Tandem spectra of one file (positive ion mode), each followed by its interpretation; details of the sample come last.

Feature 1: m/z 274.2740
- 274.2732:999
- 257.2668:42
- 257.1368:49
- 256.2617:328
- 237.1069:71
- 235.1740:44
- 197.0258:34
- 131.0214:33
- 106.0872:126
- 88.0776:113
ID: C16H36NO2+; most likely C16H35NO2 as [M+H]+. No structure assigned. Retention 321 s.

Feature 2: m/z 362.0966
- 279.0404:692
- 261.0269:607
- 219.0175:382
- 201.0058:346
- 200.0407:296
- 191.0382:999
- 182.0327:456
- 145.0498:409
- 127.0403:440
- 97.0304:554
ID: Precursor loses C6H12O6 to 182.0327. No confident formula. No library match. Retention 23 s.

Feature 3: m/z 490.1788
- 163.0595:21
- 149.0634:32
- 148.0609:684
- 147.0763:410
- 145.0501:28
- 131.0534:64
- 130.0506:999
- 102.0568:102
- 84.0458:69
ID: Reads as magnesium adduct ion (MgC17H30N4O11+). Retention 18 s.

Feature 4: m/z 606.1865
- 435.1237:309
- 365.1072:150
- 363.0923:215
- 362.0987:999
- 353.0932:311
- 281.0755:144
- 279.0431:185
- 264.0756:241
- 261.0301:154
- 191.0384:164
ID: Best ion formula, uncertain: C27H28N9O6S+. Retention 35 s.
Chance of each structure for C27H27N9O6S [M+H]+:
- Tezosentan, COc1ccccc1Oc1c(NS(=O)(=O)c2ccc(C(C)C)cn2)nc(-c2ccnc(-c3nn[nH]n3)c2)nc1OCCO (35%)
- other (65%)
Assigned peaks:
- 191.0384: C8H7N4S+

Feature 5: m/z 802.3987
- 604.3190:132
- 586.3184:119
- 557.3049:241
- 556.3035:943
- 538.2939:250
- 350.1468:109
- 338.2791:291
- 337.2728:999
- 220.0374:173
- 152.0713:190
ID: Fragments with one fitting formula: 152.0713 C8H10NO2+. No confident formula. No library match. Retention 358 s.

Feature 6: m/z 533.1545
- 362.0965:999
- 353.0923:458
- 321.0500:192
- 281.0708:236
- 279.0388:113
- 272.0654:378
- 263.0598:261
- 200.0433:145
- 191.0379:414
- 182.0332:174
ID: Precursor loses C6H12O6 to 353.0923. Candidate ion formulas, none certain: C20H29N4O11S+ (97% of fragment height). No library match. Retention 24 s.

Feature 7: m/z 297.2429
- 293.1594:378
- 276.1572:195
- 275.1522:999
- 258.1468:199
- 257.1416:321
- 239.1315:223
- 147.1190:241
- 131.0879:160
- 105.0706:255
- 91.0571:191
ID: Best ion formula, uncertain: C18H33O3+. Some main peaks are unassigned, so the spectrum may be mixed. Retention 418 s.

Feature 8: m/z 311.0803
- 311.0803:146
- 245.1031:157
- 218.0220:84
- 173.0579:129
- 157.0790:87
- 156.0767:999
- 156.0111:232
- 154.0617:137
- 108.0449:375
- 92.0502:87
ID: Likely Sulfadimethoxine, COc1cc(NS(=O)(=O)c2ccc(N)cc2)nc(OC)n1 (C12H14N4O4S, [M+H]+). Retention 231 s.
Chance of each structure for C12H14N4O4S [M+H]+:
- Sulfadimethoxine, COc1cc(NS(=O)(=O)c2ccc(N)cc2)nc(OC)n1 (78%)
- sulphamoprine, COc1cc(OC)nc(NS(=O)(=O)c2ccc(N)cc2)n1 (9%)
- Sulfadoxine, COc1ncnc(NS(=O)(=O)c2ccc(N)cc2)c1OC (5%)
- other (8%)
Assigned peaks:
- 311.0803: C12H15N4O4S+ (precursor)
- 245.1031: C12H13N4O2+ (loss of H2O2S)
- 218.0220: C6H8N3O4S+ (loss of C6H7N)
- 173.0579: C9H7N3O+•
- 156.0767: C6H10N3O2+
- 156.0111: C6H6NO2S+
- 154.0617: C6H8N3O2+
- 108.0449: C6H6NO+
- 92.0502: C6H6N+

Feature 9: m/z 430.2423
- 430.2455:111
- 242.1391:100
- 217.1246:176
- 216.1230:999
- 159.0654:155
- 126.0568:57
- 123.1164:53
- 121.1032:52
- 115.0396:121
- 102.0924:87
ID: Best ion formula, uncertain: C21H36NO8+. A better scan would help confirm this. Retention 205 s.
Assigned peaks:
- 430.2455: C21H36NO8+ (precursor)
- 242.1391: C12H20NO4+
- 216.1230: C10H18NO4+
- 159.0654: C7H11O4+
- 123.1164: C9H15+
- 115.0396: C5H7O3+

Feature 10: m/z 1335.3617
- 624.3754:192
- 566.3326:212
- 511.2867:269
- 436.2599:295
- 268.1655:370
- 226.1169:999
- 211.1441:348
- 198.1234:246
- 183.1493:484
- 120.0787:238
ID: No confident formula. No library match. Retention 303 s.

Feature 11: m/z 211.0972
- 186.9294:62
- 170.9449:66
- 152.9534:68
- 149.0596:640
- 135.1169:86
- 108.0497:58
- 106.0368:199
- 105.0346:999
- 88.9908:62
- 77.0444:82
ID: Composition C11H15O4+; not identified further. A better scan would help confirm this. Retention 222 s.

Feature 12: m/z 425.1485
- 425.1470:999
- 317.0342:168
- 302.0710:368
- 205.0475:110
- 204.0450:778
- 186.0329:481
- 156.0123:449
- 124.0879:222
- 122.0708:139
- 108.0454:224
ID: Best ion formula, uncertain: C18H25N4O6S+. Retention 156 s.
Chance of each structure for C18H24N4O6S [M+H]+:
- Cc1cc(C)nc(NS(=O)(=O)c2ccc(NC3OC(C)C(O)C(O)C3O)cc2)n1 (in silico) (15%)
- other (85%)
Assigned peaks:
- 425.1470: C18H25N4O6S+ (precursor)
- 317.0342: C15H11NO5S+•
- 302.0710: C15H14N2O3S+•
- 156.0123: C6H6NO2S+
- 122.0708: C6H8N3+

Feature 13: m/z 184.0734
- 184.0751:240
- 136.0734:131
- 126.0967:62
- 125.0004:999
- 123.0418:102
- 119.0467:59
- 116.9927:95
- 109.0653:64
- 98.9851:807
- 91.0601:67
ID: Composition C5H15NO4P+; not identified further. A better scan would help confirm this. Retention 21 s.
Assigned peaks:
- 184.0751: C5H15NO4P+ (precursor)
- 125.0004: C2H6O4P+ (loss of C3H9N)
- 98.9851: H4O4P+ (loss of C5H11N)

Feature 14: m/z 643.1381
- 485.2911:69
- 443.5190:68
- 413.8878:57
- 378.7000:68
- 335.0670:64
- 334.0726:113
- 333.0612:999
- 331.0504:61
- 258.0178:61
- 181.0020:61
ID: Composition C24H28N8NaO8S2+; not identified further. A better scan would help confirm this. Retention 233 s.

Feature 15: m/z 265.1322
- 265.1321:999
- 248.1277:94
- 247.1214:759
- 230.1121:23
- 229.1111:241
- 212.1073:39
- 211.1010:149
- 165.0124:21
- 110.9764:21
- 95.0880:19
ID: Best ion formula, uncertain: C17H17N2O+. A better scan would help confirm this. Retention 367 s.

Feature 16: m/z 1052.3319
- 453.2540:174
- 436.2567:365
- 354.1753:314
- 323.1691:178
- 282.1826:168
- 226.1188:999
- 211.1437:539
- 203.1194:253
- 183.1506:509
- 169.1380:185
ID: No confident formula. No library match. Retention 319 s.

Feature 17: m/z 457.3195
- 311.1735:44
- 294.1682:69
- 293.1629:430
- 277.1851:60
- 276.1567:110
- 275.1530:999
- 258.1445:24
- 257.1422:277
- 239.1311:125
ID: Candidate ion formulas, none certain: C24H46N2O4P+ (65% of fragment height). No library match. Retention 419 s.

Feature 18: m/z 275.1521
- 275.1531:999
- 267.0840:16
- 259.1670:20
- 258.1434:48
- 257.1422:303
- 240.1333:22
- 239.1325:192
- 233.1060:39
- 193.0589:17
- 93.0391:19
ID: Precursor loses H2O to 257.1422, C3H6 to 233.1060. No confident formula. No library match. Retention 416 s.

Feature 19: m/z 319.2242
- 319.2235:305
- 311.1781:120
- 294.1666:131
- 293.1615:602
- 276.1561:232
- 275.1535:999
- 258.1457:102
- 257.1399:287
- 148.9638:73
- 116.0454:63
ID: Best ion formula, uncertain: C18H32NaO3+. This ion alone may not settle the call. Some main peaks are unassigned, so the spectrum may be mixed. Retention 418 s.

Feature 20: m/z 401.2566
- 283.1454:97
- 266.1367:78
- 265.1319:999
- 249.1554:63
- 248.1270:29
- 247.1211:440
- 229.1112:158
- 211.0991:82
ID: Candidate ion formulas, none certain: C20H38N2O4P+ (71% of fragment height). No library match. Retention 367 s.

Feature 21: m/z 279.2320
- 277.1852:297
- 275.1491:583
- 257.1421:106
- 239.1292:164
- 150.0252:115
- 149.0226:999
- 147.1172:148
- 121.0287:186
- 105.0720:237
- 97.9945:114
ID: Best ion formula, uncertain: C18H31O2+. Some main peaks are unassigned, so the spectrum may be mixed. Retention 419 s.

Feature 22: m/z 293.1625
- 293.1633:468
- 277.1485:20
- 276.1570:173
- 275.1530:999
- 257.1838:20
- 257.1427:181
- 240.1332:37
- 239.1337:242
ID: Precursor loses H2O to 275.1530. Candidate ion formulas, none certain: C11H25N4O3S+ (59% of fragment height). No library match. Retention 416 s.

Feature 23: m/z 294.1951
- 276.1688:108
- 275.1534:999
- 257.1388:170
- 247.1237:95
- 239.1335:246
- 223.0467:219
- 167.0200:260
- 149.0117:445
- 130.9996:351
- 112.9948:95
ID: No confident formula. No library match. Retention 388 s.

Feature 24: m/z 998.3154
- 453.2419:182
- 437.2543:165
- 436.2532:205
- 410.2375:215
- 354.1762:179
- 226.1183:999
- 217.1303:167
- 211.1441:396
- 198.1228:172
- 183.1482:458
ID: No confident formula. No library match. Retention 304 s.

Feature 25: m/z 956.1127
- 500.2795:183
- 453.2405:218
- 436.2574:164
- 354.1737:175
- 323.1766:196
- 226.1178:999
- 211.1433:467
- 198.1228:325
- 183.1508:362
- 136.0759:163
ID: Fragments with one fitting formula: 136.0759 C8H10NO+. Commonly read as 136.0759 (tyrosine immonium), though other structures fit. No confident formula. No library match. Retention 300 s.

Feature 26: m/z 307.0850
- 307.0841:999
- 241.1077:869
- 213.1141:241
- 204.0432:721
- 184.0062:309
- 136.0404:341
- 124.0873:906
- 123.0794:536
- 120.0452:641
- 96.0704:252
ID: Likely Cc1cc(C)nc(NS(=O)(=O)c2ccc(NC=O)cc2)n1 (C13H14N4O3S, [M+H]+). Class: Benzene and substituted derivatives. Retention 156 s.
Chance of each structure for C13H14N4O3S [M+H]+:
- Cc1cc(C)nc(NS(=O)(=O)c2ccc(NC=O)cc2)n1 (71%)
- other (29%)
Assigned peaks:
- 307.0841: C13H15N4O3S+ (precursor)
- 241.1077: C13H13N4O+ (loss of H2O2S)
- 213.1141: C12H13N4+ (loss of CH2O3S)
- 204.0432: C6H10N3O3S+
- 184.0062: C7H6NO3S+
- 124.0873: C6H10N3+
- 123.0794: C6H9N3+•
- 120.0452: C7H6NO+

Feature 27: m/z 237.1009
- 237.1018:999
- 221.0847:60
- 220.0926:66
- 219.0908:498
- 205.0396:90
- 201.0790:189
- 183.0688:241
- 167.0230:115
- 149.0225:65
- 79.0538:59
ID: Best ion formula, uncertain: C15H13N2O+. A better scan would help confirm this. Retention 310 s.
Assigned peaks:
- 237.1018: C15H13N2O+ (precursor)
- 221.0847: C15H11NO+•
- 219.0908: C15H11N2+ (loss of H2O)
- 183.0688: C12H9NO+•
- 79.0538: C6H7+

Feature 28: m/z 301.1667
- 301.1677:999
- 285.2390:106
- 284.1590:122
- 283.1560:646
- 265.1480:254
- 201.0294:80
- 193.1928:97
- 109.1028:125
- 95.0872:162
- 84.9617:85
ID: Precursor loses H2O to 283.1560. No confident formula. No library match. Retention 432 s.

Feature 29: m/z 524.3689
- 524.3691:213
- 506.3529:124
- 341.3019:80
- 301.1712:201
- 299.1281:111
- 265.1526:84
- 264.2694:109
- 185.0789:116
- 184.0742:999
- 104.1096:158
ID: Best ion formula, uncertain: C26H55NO7P+. Retention 430 s.
Assigned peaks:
- 524.3691: C26H55NO7P+ (precursor)
- 264.2694: C18H34N+
- 184.0742: C5H15NO4P+

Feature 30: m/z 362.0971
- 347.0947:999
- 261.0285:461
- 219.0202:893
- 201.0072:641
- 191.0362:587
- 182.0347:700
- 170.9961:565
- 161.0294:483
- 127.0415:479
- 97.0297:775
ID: Precursor loses C6H12O6 to 182.0347. No confident formula. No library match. Retention 53 s.

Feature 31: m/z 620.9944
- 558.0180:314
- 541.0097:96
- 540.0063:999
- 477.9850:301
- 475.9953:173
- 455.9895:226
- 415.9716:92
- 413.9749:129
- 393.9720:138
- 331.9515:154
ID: Likely inorganic or metal-containing ion. Retention 186 s.

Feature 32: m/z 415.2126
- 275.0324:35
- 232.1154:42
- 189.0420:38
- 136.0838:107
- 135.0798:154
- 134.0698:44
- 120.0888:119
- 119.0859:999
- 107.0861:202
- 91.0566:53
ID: Best ion formula, uncertain: C24H31O6+. Retention 347 s.
Assigned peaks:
- 135.0798: C9H11O+
- 119.0859: C9H11+
- 107.0861: C8H11+

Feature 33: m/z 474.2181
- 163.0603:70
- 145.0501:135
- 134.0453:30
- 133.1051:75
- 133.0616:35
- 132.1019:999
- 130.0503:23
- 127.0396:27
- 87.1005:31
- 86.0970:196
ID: Fragments with one fitting formula: 132.1019 C6H14NO2+, 86.0970 C5H12N+. Commonly read as 86.0970 (leucine or isoleucine immonium), though other structures fit. No confident formula. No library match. Retention 22 s.

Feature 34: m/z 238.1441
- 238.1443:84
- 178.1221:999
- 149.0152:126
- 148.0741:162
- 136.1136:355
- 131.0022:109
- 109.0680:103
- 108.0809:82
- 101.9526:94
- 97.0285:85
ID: C13H20NO3+; most likely C13H19NO3 as [M+H]+. No structure assigned. A better scan would help confirm this. Retention 298 s.
Assigned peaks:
- 238.1443: C13H20NO3+ (precursor)
- 178.1221: C11H16NO+ (loss of C2H4O2)
- 108.0809: C7H10N+
- 97.0285: C5H5O2+

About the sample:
Organism: Homo sapiens
Instrument: maXis
Study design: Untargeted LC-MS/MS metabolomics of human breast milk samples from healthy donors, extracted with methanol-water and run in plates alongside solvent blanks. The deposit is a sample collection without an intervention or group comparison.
This injection: extract: methanol-water (4:1); material: breast milk; clinical group: healthy; method: positive ESI, C18 RP-UPLC, maXis Impact, 10 uL injection
Tags: breast milk, GNPS, SEED CMI
